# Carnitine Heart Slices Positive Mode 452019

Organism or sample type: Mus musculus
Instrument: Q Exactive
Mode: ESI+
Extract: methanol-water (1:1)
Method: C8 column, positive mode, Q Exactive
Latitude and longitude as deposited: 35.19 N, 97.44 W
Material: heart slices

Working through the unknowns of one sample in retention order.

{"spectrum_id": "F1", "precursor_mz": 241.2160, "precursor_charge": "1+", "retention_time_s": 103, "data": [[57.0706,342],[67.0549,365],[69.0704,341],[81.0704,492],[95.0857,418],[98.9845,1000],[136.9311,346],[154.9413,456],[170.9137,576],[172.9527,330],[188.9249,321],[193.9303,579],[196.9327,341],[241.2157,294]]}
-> By mass alone: 95.0857 C7H11+, 81.0704 C6H9+, 69.0704 C5H9+, 67.0549 C5H7+, 57.0706 C4H9+. No formula scored well. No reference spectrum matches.

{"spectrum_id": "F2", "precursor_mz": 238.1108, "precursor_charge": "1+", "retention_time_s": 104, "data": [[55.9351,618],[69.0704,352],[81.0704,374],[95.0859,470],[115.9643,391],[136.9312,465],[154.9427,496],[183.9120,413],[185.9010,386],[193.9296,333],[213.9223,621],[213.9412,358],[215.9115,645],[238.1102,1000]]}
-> By mass alone: 95.0859 C7H11+, 81.0704 C6H9+, 69.0704 C5H9+. No formula scored well. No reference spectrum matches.

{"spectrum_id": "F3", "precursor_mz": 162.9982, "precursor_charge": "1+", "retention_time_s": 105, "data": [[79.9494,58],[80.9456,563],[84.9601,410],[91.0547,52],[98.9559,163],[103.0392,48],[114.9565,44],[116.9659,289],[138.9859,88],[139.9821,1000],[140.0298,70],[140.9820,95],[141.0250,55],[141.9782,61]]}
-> Reads as inorganic or metal-containing ion.
